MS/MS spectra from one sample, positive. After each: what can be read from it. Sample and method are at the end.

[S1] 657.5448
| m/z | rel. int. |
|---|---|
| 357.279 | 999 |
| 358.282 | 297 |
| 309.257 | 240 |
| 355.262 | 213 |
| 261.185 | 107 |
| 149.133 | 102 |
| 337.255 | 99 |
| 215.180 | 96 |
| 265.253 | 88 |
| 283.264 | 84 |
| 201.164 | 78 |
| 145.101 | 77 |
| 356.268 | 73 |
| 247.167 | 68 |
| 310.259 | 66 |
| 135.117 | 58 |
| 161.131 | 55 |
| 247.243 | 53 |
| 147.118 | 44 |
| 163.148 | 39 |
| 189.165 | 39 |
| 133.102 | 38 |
Ion C42H73O5+, likely [M+H]+ of C42H72O5; structure open. (p = 0.79). Retention 501 s.
Possible structures for C42H72O5 [M+H]+ (probability): CCCCCCCCC=CCCCCCCCC(=O)OC1CCC2(C)C(CCC3C2CC(O)C2(C)C(C(C)CCC(=O)O)CCC32)C1, p=0.30; CCCCCCCCC=CCCCCCCCC(=O)OC1CCC2(C)C(C1)CC(O)C1C2CCC2(C)C(C(C)CCC(=O)O)CCC12 (in silico), p=0.06; CCCCCCCCC=CCCCCCCCC(=O)OC1CC2CC(O)CCC2(C)C2CCC3(C)C(C(C)CCC(=O)O)CCC3C12, p=0.03; other, p=0.61
Assigned peaks: 135.117 = C10H15+; 145.101 = C11H13+; 149.133 = C11H17+; 201.164 = C15H21+; 215.180 = C16H23+; 261.185 = C17H25O2+; 265.253 = C18H33O+; 283.264 = C18H35O2+; 309.257 = C23H33+; 357.279 = C24H37O2+

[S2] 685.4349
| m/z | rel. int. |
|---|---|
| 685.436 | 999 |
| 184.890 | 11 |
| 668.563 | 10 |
Composition C42H63NaO4P+; not identified further. Another ion of the same compound would help confirm this. Retention 444 s.

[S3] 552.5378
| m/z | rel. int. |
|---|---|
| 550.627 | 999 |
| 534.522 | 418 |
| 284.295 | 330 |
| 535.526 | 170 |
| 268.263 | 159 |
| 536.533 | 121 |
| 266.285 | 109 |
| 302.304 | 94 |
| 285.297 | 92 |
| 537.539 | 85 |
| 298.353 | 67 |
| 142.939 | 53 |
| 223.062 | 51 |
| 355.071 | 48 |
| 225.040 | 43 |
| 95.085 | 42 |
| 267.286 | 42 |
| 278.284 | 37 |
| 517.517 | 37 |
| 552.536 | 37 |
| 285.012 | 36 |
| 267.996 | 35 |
Composition C35H70NO3+; not identified further. Retention 430 s.

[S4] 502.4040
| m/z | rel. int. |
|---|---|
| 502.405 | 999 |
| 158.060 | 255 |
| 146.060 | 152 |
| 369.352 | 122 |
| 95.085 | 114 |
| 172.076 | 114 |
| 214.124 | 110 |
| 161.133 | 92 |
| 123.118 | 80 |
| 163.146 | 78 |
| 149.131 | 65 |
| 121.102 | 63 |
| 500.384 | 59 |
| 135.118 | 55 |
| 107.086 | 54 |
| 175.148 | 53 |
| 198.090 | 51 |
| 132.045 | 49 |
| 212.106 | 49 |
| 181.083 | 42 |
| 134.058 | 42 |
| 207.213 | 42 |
Tentative composition C35H52NO+. (p = 0.68). Retention 502 s.
Possible structures for C35H51NO [M+H]+ (probability): CC(C)CCCC(C)C1CCC2C3CC=C4CC(C5C(=O)Nc6ccccc65)CCC4(C)C3CCC12C (in silico), p=0.09; CC(C)CCCC(C)C1CCC2C3CC=C4CC(c5c[nH]c6ccc(O)cc56)CCC4(C)C3CCC12C (in silico), p=0.03; other, p=0.88
Assigned peaks: 95.085 = C7H11+; 107.086 = C8H11+; 121.102 = C9H13+; 123.118 = C9H15+; 132.045 = C8H6NO+; 146.060 = C9H8NO+; 158.060 = C10H8NO+; 161.133 = C12H17+; 172.076 = C11H10NO+; 175.148 = C13H19+; 369.352 = C27H45+; 502.405 = precursor

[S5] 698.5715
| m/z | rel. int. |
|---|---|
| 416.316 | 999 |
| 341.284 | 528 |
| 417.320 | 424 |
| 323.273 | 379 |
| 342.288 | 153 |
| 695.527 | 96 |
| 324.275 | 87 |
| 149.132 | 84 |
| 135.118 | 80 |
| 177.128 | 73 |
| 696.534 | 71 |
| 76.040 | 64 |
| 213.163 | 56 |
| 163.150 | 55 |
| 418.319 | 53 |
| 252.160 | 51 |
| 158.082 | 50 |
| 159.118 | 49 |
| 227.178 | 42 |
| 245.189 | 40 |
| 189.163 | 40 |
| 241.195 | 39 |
[M+H]+ of C44H75NO5; a weak lead is CCCCCCCCC=CCCCCCCCC(=O)OC1CCC2(C)C(CCC3C2CCC2(C)C(C(C)CCC(=O)NCC(=O)O)CCC32)C1 or something close to it. Likely class: Steroids and steroid derivatives. (p = 0.64). Retention 490 s.
Possible structures for C44H75NO5 [M+H]+ (probability): CCCCCCCCC=CCCCCCCCC(=O)OC1CCC2(C)C(CCC3C2CCC2(C)C(C(C)CCC(=O)NCC(=O)O)CCC32)C1, p=0.64; other, p=0.36
Assigned peaks: 76.040 = C2H6NO2+; 149.132 = C11H17+; 158.082 = C7H12NO3+; 159.118 = C12H15+; 177.128 = C12H17O+; 245.189 = C17H25O+; 252.160 = C14H22NO3+; 323.273 = C24H35+; 341.284 = C24H37O+; 416.316 = C26H42NO3+

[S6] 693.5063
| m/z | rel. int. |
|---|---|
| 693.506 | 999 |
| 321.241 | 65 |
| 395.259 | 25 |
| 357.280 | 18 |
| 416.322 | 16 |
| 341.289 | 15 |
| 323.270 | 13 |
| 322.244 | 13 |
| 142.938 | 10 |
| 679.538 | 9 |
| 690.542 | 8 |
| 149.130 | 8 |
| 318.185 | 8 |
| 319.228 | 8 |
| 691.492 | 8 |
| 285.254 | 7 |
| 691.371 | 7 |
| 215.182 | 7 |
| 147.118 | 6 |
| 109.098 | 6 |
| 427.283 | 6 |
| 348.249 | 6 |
Composition C42H70NaO6+; not identified further. Another ion of the same compound would help confirm this. Retention 500 s.

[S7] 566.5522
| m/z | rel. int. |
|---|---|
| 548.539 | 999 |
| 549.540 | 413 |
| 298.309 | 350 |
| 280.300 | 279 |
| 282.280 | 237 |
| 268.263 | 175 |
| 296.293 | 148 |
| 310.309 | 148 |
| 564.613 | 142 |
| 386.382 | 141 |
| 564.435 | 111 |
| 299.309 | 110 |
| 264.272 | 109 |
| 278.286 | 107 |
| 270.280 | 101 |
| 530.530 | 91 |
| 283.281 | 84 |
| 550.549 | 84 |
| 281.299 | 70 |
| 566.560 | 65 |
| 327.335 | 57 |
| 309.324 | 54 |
Ion C36H72NO3+, likely [M+H]+ of C36H71NO3; structure open. A better scan would help confirm this. (p = 0.73). Retention 505 s.
Assigned peaks: 268.263 = C17H34NO+; 270.280 = C17H36NO+; 280.300 = C19H38N+; 282.280 = C18H36NO+; 530.530 = C36H68NO+ (2 H2O lost); 548.539 = C36H70NO2+ (H2O lost)

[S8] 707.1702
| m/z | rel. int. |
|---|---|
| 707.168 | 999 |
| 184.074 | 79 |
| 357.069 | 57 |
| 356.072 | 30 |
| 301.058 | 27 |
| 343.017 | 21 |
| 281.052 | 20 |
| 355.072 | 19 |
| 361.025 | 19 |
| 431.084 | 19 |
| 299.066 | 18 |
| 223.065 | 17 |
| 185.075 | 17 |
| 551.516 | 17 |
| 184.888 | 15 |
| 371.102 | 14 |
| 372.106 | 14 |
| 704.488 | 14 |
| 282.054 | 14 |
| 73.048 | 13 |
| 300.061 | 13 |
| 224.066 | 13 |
Formula: undetermined. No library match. Retention 491 s.

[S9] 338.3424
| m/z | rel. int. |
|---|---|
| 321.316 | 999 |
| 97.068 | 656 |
Composition C22H44NO+; not identified further. A better scan would help confirm this. (p = 0.98). Retention 510 s.
Assigned peaks: 321.316 = C22H41O+ (NH3 lost)

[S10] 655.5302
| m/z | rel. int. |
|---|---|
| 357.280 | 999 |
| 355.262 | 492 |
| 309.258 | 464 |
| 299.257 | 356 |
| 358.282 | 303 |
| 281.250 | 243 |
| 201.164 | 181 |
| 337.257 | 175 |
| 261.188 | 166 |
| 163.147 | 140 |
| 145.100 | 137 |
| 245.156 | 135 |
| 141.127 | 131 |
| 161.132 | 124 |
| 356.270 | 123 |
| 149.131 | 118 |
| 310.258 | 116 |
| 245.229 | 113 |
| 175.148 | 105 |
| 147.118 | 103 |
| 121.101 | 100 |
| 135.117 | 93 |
Likely CCCCCC=CCC=CCCCCCCCC(=O)OC1CCC2(C)C(CCC3C2CC(O)C2(C)C(C(C)CCC(=O)O)CCC32)C1 or a close isomer (C42H70O5, [M+H]+). A better scan would help confirm this. (p = 0.70). Retention 505 s.
Possible structures for C42H70O5 [M+H]+ (probability): CCCCCC=CCC=CCCCCCCCC(=O)OC1CCC2(C)C(CCC3C2CC(O)C2(C)C(C(C)CCC(=O)O)CCC32)C1, p=0.28; CCCCCC=CCC=CCCCCCCCC(=O)OC1CCC2(C)C(C1)CC(O)C1C2CCC2(C)C(C(C)CCC(=O)O)CCC12 (in silico), p=0.04; other, p=0.68
Assigned peaks: 121.101 = C9H13+; 135.117 = C10H15+; 141.127 = C9H17O+; 161.132 = C12H17+; 175.148 = C13H19+; 201.164 = C15H21+; 299.257 = C18H35O3+; 309.258 = C23H33+; 355.262 = C24H35O2+; 356.270 = C24H36O2+•; 357.280 = C24H37O2+

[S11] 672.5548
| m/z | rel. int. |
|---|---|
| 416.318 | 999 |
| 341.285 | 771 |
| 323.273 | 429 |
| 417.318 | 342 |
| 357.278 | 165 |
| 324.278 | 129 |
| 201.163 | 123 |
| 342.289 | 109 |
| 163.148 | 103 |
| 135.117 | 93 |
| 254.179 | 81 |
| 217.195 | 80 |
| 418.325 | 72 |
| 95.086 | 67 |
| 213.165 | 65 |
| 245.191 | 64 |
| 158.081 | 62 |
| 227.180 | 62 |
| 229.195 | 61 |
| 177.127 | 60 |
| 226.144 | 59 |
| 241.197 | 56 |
[M+H]+ of C42H73NO5; a weak lead is CCCCCCCCCCCCCCCC(=O)OC1CCC2(C)C(CCC3C2CCC2(C)C(C(C)CCC(=O)NCC(=O)O)CCC32)C1 or something close to it. Likely class: Steroids and steroid derivatives. (p = 0.54). Retention 490 s.
Possible structures for C42H73NO5 [M+H]+ (probability): CCCCCCCCCCCCCCCC(=O)OC1CCC2(C)C(CCC3C2CCC2(C)C(C(C)CCC(=O)NCC(=O)O)CCC32)C1, p=0.54; CCCCCCCCCCCCCCCC(=O)OC1CC2C(CCC3CCCCC32C)C2CCC(C(C)CCC(=O)NCC(=O)O)C12C (in silico), p=0.03; CCCCCCCCCCCCCCCC(=O)OC1CC2CCCCC2(C)C2CCC3(C)C(C(C)CCC(=O)NCC(=O)O)CCC3C12 (in silico), p=0.03; other, p=0.40
Assigned peaks: 95.086 = C7H11+; 135.117 = C10H15+; 158.081 = C7H12NO3+; 163.148 = C12H19+; 177.127 = C12H17O+; 201.163 = C15H21+; 213.165 = C16H21+; 217.195 = C16H25+; 226.144 = C12H20NO3+; 227.180 = C17H23+; 229.195 = C17H25+; 323.273 = C24H35+; 341.285 = C24H37O+; 357.278 = C24H37O2+; 416.318 = C26H42NO3+

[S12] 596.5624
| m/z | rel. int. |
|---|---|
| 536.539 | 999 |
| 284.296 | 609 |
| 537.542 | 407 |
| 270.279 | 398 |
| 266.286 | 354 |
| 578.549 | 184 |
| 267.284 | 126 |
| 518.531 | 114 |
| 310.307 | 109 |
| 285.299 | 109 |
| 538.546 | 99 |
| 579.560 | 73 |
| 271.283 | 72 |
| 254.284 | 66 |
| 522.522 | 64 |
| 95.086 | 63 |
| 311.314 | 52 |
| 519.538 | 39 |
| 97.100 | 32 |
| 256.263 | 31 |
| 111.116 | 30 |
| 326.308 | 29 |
Ion C37H74NO4+, likely [M+H]+ of C37H73NO4; structure open. (p = 0.88). Retention 548 s.
Assigned peaks: 95.086 = C7H11+; 254.284 = C17H36N+; 270.279 = C17H36NO+; 284.296 = C18H38NO+; 518.531 = C35H68NO+ (C2H6O3 lost); 536.539 = C35H70NO2+ (C2H4O2 lost); 578.549 = C37H72NO3+ (H2O lost)

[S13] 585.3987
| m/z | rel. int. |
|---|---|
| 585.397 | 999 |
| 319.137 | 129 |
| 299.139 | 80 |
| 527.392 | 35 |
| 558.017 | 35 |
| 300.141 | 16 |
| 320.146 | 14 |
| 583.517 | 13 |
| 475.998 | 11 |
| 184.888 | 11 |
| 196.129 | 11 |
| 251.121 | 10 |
Likely CCCCCCCCCCCCCCCCCC(=O)OCCOCCOCCOCCOCCOCC(=O)O or a close isomer (C30H58O9, [M+Na]+). (p = 0.72). Retention 451 s.
Possible structures for C30H58O9 [M+Na]+ (probability): CCCCCCCCCCCCCCCCCC(=O)OCCOCCOCCOCCOCCOCC(=O)O, p=0.72; other, p=0.28
Assigned peaks: 319.137 = C12H24NaO8+; 527.392 = C28H56NaO7+ (C2H2O2 lost); 585.397 = precursor

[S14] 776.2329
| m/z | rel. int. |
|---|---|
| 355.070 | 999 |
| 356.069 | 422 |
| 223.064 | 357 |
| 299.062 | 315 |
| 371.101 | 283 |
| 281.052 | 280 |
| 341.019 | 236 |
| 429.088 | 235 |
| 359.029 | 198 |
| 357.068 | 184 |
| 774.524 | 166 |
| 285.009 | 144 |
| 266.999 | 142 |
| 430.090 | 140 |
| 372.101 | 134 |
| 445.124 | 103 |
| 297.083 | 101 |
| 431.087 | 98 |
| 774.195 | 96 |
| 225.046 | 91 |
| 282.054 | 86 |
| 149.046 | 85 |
Low-mass fragments fit 149.046 C6H5N4O+. Formula: undetermined. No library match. Retention 523 s.

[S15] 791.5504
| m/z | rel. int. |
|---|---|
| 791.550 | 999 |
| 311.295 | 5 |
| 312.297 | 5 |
[M+Na]+ of C40H80O13; a weak lead is CCCCCCCCCCCCCCCCCC(=O)OCCOCCOCCOCCOCCOCCOCCOCCOCCOCCOCCO or something close to it. Another ion of the same compound would help confirm this. (p = 0.56). Retention 449 s.
Assigned peaks: 311.295 = C20H39O2+; 791.550 = precursor

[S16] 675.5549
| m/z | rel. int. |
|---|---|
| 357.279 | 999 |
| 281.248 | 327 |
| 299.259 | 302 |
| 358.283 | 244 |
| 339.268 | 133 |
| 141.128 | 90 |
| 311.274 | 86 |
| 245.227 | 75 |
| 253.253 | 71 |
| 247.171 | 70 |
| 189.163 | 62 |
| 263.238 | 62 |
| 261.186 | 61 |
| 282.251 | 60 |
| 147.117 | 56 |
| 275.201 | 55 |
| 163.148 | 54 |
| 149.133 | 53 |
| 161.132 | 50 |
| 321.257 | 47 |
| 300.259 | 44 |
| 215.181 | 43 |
Tentative composition C42H75O6+. A better scan would help confirm this. (p = 0.87). Retention 516 s.
Assigned peaks: 141.128 = C9H17O+; 147.117 = C11H15+; 149.133 = C11H17+; 161.132 = C12H17+; 163.148 = C12H19+; 189.163 = C14H21+; 245.227 = C18H29+; 253.253 = C17H33O+; 275.201 = C18H27O2+; 281.248 = C18H33O2+; 299.259 = C18H35O3+; 311.274 = C23H35+; 339.268 = C24H35O+; 357.279 = C24H37O2+

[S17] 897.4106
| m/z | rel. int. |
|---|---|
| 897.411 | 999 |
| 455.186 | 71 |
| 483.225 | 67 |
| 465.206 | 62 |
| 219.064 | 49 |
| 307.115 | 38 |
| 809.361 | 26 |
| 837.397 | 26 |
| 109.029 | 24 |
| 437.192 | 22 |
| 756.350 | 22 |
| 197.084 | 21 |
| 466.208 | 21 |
Ion C42H66NaO19+, likely [M+Na]+ of C42H66O19; structure open. Likely class: Organooxygen compounds. (p = 0.84). Retention 430 s.
Possible structures for C42H66O19 [M+Na]+ (probability): CC(=O)OC1C(OC(=O)C(C)C)C(COC(=O)C(C)C)OC1(COC(=O)C(C)C)OC1OC(COC(=O)C(C)C)C(OC(=O)C(C)C)C(OC(=O)C(C)C)C1OC(=O)C(C)C, p=0.09; CC(=O)OCC1OC(OC2OC(COC(=O)C(C)C)C(OC(=O)C(C)C)C(OC(=O)C(C)C)C2OC(=O)C(C)C)C(OC(=O)C(C)C)C(OC(=O)C(C)C)C1OC(=O)C(C)C, p=0.09; CC(=O)OC1C(COC(=O)C(C)C)OC(OC2OC(COC(=O)C(C)C)C(OC(=O)C(C)C)C(OC(=O)C(C)C)C2OC(=O)C(C)C)C(OC(=O)C(C)C)C1OC(=O)C(C)C, p=0.08; other, p=0.74
Assigned peaks: 109.029 = C6H5O2+; 307.115 = C14H20NaO6+; 437.192 = C24H30NaO6+; 455.186 = C29H27O5+; 465.206 = C31H29O4+; 809.361 = C40H57O17+ (C2H9NaO2 lost); 897.411 = precursor

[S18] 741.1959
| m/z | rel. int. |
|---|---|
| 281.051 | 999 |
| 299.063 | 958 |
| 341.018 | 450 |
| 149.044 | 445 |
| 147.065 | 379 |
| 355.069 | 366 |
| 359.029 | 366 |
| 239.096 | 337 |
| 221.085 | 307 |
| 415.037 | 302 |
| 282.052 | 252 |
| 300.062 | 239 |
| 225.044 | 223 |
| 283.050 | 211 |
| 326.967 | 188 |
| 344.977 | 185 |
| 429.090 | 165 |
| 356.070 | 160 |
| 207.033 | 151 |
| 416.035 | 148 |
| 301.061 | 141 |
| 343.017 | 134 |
Low-mass fragments fit 147.065 C6H11O4+. Formula: undetermined. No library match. Retention 523 s.

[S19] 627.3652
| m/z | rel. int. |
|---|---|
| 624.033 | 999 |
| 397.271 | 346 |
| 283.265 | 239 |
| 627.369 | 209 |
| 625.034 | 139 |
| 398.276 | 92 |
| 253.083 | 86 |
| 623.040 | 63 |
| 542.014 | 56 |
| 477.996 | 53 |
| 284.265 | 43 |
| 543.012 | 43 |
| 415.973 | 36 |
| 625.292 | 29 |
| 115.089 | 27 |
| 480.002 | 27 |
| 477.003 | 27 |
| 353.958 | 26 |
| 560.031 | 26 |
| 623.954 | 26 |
Tentative composition C38H52NaO6+. Another ion of the same compound would help confirm this. Much of the strong signal is not assigned to this ion. Retention 412 s.

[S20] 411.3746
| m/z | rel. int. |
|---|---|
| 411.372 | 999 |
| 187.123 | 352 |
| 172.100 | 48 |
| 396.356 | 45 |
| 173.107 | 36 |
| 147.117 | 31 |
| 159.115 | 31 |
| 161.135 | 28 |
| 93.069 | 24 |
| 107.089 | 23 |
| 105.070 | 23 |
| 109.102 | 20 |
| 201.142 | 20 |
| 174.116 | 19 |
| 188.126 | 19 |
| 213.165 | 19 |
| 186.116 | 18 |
Low-mass fragments fit 147.117 C11H15+, 105.070 C8H9+. Candidate ion formulas, none certain: C28H47N2+ (42% of fragment height). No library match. Retention 492 s.

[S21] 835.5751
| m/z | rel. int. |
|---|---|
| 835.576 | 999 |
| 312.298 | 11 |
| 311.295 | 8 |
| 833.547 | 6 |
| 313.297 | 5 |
Tentative composition C42H84NaO14+. Another ion of the same compound would help confirm this. Retention 447 s.

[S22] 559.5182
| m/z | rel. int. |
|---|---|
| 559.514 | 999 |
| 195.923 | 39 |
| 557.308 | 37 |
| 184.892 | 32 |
Composition C34H68N2NaO2+; not identified further. Another ion of the same compound would help confirm this. Retention 465 s.
